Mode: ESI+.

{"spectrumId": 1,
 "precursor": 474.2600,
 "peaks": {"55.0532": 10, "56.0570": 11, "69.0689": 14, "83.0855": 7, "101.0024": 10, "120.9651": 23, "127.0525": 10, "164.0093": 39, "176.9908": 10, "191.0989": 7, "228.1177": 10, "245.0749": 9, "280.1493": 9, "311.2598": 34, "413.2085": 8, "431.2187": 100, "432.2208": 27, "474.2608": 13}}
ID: Probably LPE 16:1, C21H42NO7P, as [M+Na]+. Estimated probability 0.75. RT 15.4 min.
Peak formulas, by exact mass: 474.2608 precursor | 431.2187 C19H37NaO7P+ loss of C2H5N | 413.2085 C19H35NaO6P+ loss of C2H7NO | 311.2598 C19H35O3+ | 164.0093 C2H8NNaO4P+ | 83.0855 C6H11+

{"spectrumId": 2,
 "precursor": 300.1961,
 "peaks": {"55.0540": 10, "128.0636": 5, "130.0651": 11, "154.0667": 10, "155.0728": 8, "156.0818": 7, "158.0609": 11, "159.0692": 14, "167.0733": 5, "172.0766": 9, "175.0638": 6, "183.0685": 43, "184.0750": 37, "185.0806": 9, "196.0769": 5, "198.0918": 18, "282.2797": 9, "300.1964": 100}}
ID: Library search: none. No confident formula. Fragments with one fitting formula: 130.0651 C9H8N+, 55.0540 C4H7+. RT 15.4 min.

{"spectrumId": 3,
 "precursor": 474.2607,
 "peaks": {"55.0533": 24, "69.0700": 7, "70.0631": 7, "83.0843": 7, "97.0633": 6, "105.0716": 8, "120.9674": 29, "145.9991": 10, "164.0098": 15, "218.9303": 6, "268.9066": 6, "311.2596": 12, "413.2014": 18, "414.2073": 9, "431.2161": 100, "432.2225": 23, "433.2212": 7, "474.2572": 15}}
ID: Likely formula C21H42NO7P ([M+Na]+, ion C21H42NNaO7P+). A better scan would help confirm this. Estimated probability 0.90. RT 15.4 min.
Peak formulas, by exact mass: 474.2572 precursor | 431.2161 C19H37NaO7P+ loss of C2H5N | 311.2596 C19H35O3+ | 97.0633 C4H10NaO+ | 69.0700 C5H9+

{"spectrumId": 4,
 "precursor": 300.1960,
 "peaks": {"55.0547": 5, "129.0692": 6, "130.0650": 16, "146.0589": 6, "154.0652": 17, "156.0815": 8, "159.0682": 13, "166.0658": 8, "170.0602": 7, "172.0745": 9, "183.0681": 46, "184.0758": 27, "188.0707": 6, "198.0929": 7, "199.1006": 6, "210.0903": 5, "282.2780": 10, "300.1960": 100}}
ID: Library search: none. Tentative formulas, best first: C19H26NO2+ (59% of fragment height). Top candidate: [M+H]+ of C19H25NO2. Assuming C19H26NO2+: fragments: 188.0707 C11H10NO2+, 184.0758 C12H10NO+, 170.0602 C11H8NO+, 156.0815 C11H10N+, 154.0652 C11H8N+, 130.0650 C9H8N+, 129.0692 C10H9+, 55.0547 C4H7+. RT 15.4 min.

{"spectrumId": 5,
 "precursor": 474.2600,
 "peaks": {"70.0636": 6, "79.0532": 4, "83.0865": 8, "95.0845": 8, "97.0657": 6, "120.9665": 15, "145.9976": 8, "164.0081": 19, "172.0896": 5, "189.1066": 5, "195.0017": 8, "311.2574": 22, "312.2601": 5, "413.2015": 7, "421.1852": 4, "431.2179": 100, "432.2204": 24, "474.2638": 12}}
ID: Likely formula C21H42NO7P ([M+Na]+, ion C21H42NNaO7P+). Likely class: Glycerophospholipids. A better scan would help confirm this. Estimated probability 0.90. RT 15.4 min.
Peak formulas, by exact mass: 474.2638 precursor | 431.2179 C19H37NaO7P+ loss of C2H5N | 164.0081 C2H8NNaO4P+ | 145.9976 C2H6NNaO3P+ | 97.0657 C6H9O+ | 83.0865 C6H11+

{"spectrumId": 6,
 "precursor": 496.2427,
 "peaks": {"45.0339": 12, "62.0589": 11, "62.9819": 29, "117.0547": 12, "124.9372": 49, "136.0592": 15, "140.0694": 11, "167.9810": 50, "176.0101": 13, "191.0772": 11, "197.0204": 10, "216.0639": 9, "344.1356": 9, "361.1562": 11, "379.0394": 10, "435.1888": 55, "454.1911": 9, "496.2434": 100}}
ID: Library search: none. No confident formula. Fragments with one fitting formula: 117.0547 C5H9O3+, 45.0339 C2H5O+. RT 15.4 min.

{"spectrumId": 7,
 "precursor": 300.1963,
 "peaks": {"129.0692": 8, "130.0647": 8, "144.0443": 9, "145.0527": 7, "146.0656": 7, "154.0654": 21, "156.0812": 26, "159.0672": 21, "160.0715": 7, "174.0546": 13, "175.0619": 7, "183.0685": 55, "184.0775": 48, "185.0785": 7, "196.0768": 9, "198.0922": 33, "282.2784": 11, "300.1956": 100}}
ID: Composition C19H26NO2+; not identified further. A better scan would help confirm this. Estimated probability 0.95. RT 15.4 min.
Ranked candidates for C19H25NO2 [M+H]+: 2-[(E)-1-hydroxynon-2-enyl]-3-methyl-1H-quinolin-4-one, CCCCCCC=CC(O)c1[nH]c2ccccc2c(=O)c1C: 0.06 | CCCCCCC=CCc1[nH]c2ccccc2c(=O)c1CO (in silico): 0.03 | 1-hydroxy-3-methyl-2-[(E)-non-2-enyl]quinolin-4-one, CCCCCCC=CCc1c(C)c(=O)c2ccccc2n1O: 0.03 | none of these: 0.88
Peak formulas, by exact mass: 300.1956 precursor | 198.0922 C13H12NO+ | 183.0685 C12H9NO+• | 174.0546 C10H8NO2+ | 159.0672 C10H9NO+• | 156.0812 C11H10N+ | 154.0654 C11H8N+ | 145.0527 C9H7NO+• | 144.0443 C9H6NO+ | 130.0647 C9H8N+ | 129.0692 C10H9+

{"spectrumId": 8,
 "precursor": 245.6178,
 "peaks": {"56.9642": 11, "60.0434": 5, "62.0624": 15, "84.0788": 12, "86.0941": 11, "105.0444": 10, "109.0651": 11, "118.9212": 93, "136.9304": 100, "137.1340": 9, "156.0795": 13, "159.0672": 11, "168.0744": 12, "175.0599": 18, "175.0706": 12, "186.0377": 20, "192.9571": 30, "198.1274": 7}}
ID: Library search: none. No confident formula. RT 15.4 min.

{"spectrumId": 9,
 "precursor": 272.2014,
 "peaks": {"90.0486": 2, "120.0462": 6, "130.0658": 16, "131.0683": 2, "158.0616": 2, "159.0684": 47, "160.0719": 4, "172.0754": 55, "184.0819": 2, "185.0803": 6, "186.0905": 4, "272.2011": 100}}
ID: Likely formula C18H25NO ([M+H]+, ion C18H26NO+). A better scan would help confirm this. Estimated probability 0.78. RT 15.4 min.
Peak formulas, by exact mass: 272.2011 precursor | 172.0754 C11H10NO+ | 159.0684 C10H9NO+• | 130.0658 C9H8N+

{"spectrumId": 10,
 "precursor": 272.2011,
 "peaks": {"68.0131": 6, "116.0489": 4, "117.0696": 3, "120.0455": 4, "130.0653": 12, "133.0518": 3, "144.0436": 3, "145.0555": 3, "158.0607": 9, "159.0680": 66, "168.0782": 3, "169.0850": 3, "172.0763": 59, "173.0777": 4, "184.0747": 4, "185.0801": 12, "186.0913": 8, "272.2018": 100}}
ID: [M+H]+ of C18H25NO; best candidate, uncertain: 2-Nonylquinolin-4(1h)-One, CCCCCCCCCc1cc(=O)c2ccccc2[nH]1. Estimated probability 0.53. RT 15.4 min.
Ranked candidates for C18H25NO [M+H]+: 2-Nonylquinolin-4(1h)-One, CCCCCCCCCc1cc(=O)c2ccccc2[nH]1: 0.53 | 3-methyl-2-octyl-1H-quinolin-4-one, CCCCCCCCc1[nH]c2ccccc2c(=O)c1C: 0.04 | none of these: 0.43
Peak formulas, by exact mass: 272.2018 precursor | 186.0913 C12H12NO+ loss of C6H14 | 172.0763 C11H10NO+ | 159.0680 C10H9NO+• | 158.0607 C10H8NO+ | 130.0653 C9H8N+ | 120.0455 C7H6NO+ | 117.0696 C9H9+ | 116.0489 C8H6N+ | 68.0131 C3H2NO+

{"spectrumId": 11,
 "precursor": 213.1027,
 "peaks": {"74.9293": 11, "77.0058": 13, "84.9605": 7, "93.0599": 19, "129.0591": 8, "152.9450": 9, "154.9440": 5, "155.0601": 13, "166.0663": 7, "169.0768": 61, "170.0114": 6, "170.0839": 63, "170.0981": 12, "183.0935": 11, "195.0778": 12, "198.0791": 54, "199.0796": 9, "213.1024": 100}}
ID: Likely formula C13H12N2O ([M+H]+, ion C13H13N2O+). A better scan would help confirm this. Estimated probability 0.86. RT 15.4 min.
Ranked candidates for C13H12N2O [M+H]+: Harmine, COc1ccc2c(c1)[nH]c1c(C)nccc12: 0.39 | 6-Methoxyharman, COc1ccc2[nH]c3c(C)nccc3c2c1: 0.08 | none of these: 0.53
Peak formulas, by exact mass: 213.1024 precursor | 198.0791 C12H10N2O+• | 170.0839 C11H10N2+• | 169.0768 C11H9N2+ loss of C2H4O | 166.0663 C12H8N+ loss of CH5NO | 155.0601 C10H7N2+ loss of C3H6O

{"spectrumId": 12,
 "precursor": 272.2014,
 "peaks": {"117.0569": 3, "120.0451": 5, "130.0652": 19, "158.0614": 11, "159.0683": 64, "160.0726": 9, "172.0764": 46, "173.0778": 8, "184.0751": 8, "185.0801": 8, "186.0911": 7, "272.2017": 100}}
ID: Likely 2-Nonylquinolin-4(1h)-One, CCCCCCCCCc1cc(=O)c2ccccc2[nH]1 (C18H25NO, [M+H]+). Likely class: Quinolines and derivatives. Estimated probability 0.74. RT 15.4 min.
Ranked candidates for C18H25NO [M+H]+: 2-Nonylquinolin-4(1h)-One, CCCCCCCCCc1cc(=O)c2ccccc2[nH]1: 0.74 | none of these: 0.26
Peak formulas, by exact mass: 272.2017 precursor | 186.0911 C12H12NO+ from *CCCc1cc(=O)c2ccccc2[nH]1 | 172.0764 C11H10NO+ from *CCc1cc(=O)c2ccccc2[nH]1 | 159.0683 C10H9NO+• | 130.0652 C9H8N+ | 120.0451 C7H6NO+

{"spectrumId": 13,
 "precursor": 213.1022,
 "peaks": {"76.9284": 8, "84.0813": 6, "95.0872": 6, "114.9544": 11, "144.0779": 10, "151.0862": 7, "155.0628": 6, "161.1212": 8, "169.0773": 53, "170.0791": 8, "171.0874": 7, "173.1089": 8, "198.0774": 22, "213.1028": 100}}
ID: Composition C13H13N2O+; not identified further. A better scan would help confirm this. RT 15.4 min.

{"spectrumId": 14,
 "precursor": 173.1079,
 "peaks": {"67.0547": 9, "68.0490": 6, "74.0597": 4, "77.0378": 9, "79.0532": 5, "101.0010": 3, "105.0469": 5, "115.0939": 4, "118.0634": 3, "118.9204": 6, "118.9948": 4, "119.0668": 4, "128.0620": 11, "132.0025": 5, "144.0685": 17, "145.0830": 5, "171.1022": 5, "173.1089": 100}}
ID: Best ion formula, uncertain: C11H13N2+. A better scan would help confirm this. RT 15.4 min.

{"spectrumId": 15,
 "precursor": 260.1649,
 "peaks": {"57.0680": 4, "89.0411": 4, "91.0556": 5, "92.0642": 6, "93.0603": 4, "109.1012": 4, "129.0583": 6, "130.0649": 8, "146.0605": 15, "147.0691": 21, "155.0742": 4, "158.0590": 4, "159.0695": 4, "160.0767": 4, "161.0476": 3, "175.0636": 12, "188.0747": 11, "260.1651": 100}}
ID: Tentatively 2-heptyl-3-hydroxy-4(1H)-Quinolone, CCCCCCCc1nc2ccccc2c(O)c1O or a related isomer (C16H21NO2, [M+H]+). Likely class: Quinolines and derivatives. Estimated probability 0.58. RT 15.5 min.
Ranked candidates for C16H21NO2 [M+H]+: 2-heptyl-3-hydroxy-4(1H)-Quinolone, CCCCCCCc1nc2ccccc2c(O)c1O: 0.41 | none of these: 0.59
Peak formulas, by exact mass: 260.1651 precursor | 175.0636 C10H9NO2+• | 161.0476 C9H7NO2+• | 160.0767 C10H10NO+ | 147.0691 C9H9NO+• | 146.0605 C9H8NO+ | 130.0649 C9H8N+ | 129.0583 C9H7N+• | 109.1012 C8H13+

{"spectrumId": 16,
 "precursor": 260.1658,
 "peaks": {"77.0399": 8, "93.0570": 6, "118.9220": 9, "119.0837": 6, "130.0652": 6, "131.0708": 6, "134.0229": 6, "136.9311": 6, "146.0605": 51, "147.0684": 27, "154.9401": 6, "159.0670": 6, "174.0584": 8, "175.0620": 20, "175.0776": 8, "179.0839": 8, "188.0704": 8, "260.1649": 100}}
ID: [M+H]+ of C16H21NO2; best candidate, uncertain: 2-heptyl-3-hydroxy-4(1H)-Quinolone, CCCCCCCc1nc2ccccc2c(O)c1O. Likely class: Quinolines and derivatives. A better scan would help confirm this. Estimated probability 0.66. RT 15.5 min.
Ranked candidates for C16H21NO2 [M+H]+: 2-heptyl-3-hydroxy-4(1H)-Quinolone, CCCCCCCc1nc2ccccc2c(O)c1O: 0.66 | none of these: 0.34
Peak formulas, by exact mass: 260.1649 precursor | 188.0704 C11H10NO2+ loss of C5H12 | 147.0684 C9H9NO+• | 146.0605 C9H8NO+ | 130.0652 C9H8N+ | 93.0570 C6H7N+•

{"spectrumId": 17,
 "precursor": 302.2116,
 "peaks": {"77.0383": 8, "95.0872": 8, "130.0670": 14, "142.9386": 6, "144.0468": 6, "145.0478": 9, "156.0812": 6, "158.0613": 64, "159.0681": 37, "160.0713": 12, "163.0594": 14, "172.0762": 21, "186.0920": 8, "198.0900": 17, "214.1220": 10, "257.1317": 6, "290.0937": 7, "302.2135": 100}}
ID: Likely formula C19H27NO2 ([M+H]+, ion C19H28NO2+). Likely class: Quinolines and derivatives. Estimated probability 0.84. RT 15.5 min.
Peak formulas, by exact mass: 302.2135 precursor | 186.0920 C12H12NO+ | 172.0762 C11H10NO+ | 159.0681 C10H9NO+• | 158.0613 C10H8NO+ | 156.0812 C11H10N+ | 77.0383 C6H5+

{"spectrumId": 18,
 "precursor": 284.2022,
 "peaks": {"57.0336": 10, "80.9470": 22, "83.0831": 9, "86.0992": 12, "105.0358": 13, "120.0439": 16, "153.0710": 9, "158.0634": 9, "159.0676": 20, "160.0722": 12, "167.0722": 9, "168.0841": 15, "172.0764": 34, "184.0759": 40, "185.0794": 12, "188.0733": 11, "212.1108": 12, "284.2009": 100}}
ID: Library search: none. No confident formula. Fragments with one fitting formula: 57.0336 C3H5O+. RT 15.5 min.

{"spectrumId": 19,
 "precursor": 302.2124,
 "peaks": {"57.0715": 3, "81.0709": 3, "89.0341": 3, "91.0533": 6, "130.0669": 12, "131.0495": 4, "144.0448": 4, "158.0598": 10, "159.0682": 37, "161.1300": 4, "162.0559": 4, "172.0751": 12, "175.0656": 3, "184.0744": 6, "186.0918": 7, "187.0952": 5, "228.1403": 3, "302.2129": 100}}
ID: Likely formula C19H27NO2 ([M+H]+, ion C19H28NO2+). A better scan would help confirm this. Estimated probability 0.78. RT 15.5 min.
Ranked candidates for C19H27NO2 [M+H]+: 2-(10-hydroxydecyl)-1H-quinolin-4-one, O=c1cc(CCCCCCCCCCO)[nH]c2ccccc12: 0.18 | none of these: 0.82
Peak formulas, by exact mass: 302.2129 precursor | 186.0918 C12H12NO+ | 172.0751 C11H10NO+ | 162.0559 C9H8NO2+ | 159.0682 C10H9NO+• | 158.0598 C10H8NO+ | 144.0448 C9H6NO+ | 131.0495 C9H7O+ | 81.0709 C6H9+

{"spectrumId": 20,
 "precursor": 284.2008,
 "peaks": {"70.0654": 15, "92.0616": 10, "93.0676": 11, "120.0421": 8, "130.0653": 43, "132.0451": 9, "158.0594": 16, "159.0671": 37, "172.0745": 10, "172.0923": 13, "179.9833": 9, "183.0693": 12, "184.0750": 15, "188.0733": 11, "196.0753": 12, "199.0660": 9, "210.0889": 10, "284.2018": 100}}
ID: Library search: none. No confident formula. Fragments with one fitting formula: 130.0653 C9H8N+, 70.0654 C4H8N+. RT 15.5 min.

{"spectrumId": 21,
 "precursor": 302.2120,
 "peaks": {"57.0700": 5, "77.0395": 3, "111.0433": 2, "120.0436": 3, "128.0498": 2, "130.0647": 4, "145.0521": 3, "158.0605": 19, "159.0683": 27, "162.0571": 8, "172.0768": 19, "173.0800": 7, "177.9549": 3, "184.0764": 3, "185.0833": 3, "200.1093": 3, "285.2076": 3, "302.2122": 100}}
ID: Likely formula C19H27NO2 ([M+H]+, ion C19H28NO2+). Likely class: Quinolines and derivatives. Estimated probability 0.84. RT 15.5 min.
Ranked candidates for C19H27NO2 [M+H]+: 2-(10-hydroxydecyl)-1H-quinolin-4-one, O=c1cc(CCCCCCCCCCO)[nH]c2ccccc12: 0.20 | none of these: 0.80
Peak formulas, by exact mass: 302.2122 precursor | 185.0833 C12H11NO+• | 172.0768 C11H10NO+ | 159.0683 C10H9NO+• | 158.0605 C10H8NO+ | 145.0521 C9H7NO+• | 130.0647 C9H8N+ | 128.0498 C9H6N+ | 111.0433 C6H7O2+ | 77.0395 C6H5+ | 57.0700 C4H9+

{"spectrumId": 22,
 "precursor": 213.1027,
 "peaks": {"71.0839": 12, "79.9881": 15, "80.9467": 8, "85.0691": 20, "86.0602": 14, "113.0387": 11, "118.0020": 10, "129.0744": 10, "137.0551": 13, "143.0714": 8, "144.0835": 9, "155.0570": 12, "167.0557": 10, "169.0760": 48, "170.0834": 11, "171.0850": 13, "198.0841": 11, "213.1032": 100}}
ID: Likely formula C13H12N2O ([M+H]+, ion C13H13N2O+). RT 15.5 min.

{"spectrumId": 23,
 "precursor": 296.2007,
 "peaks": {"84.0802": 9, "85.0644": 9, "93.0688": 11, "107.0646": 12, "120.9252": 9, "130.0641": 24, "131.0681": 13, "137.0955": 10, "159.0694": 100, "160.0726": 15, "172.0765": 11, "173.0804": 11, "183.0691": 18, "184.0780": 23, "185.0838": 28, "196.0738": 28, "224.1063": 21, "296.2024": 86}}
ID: Best ion formula, uncertain: C20H26NO+. RT 15.5 min.

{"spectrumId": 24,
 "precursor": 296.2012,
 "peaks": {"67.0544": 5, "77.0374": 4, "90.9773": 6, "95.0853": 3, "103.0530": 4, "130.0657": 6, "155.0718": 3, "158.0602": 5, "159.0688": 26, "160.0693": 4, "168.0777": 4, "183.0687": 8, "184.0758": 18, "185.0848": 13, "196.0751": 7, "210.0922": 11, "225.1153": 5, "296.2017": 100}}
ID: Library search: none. No confident formula. Fragments with one fitting formula: 130.0657 C9H8N+, 95.0853 C7H11+, 67.0544 C5H7+. RT 15.5 min.

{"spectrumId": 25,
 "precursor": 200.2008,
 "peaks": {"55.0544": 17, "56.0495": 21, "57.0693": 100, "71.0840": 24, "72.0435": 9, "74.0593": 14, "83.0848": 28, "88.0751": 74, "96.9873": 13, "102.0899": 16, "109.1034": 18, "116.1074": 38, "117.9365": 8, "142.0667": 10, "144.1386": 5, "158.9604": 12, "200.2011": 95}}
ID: Likely formula C12H25NO ([M+H]+, ion C12H26NO+). A better scan would help confirm this. Estimated probability 0.84. RT 15.5 min.
Ranked candidates for C12H25NO [M+H]+: Dodecanamide, CCCCCCCCCCCC(N)=O: 0.42 | none of these: 0.58
Peak formulas, by exact mass: 200.2011 precursor | 144.1386 C8H18NO+ loss of C4H8 | 116.1074 C6H14NO+ loss of C6H12 | 88.0751 C4H10NO+ | 83.0848 C6H11+ | 74.0593 C3H8NO+ | 57.0693 C4H9+ | 56.0495 C3H6N+ | 55.0544 C4H7+

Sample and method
Sample origin: Pseudomonas aeruginosa
Acquired on: timsTOF Pro
Preparation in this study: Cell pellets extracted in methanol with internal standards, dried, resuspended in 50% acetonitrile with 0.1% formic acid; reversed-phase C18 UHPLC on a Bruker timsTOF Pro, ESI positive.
This injection: time: grown to OD600 about 2; extract: methanol; method: reversed-phase C18 LC-MS, ESI positive, timsTOF Pro; medium: LB medium; strain: isolate MHH16563; material: bacterial cell pellet
Study: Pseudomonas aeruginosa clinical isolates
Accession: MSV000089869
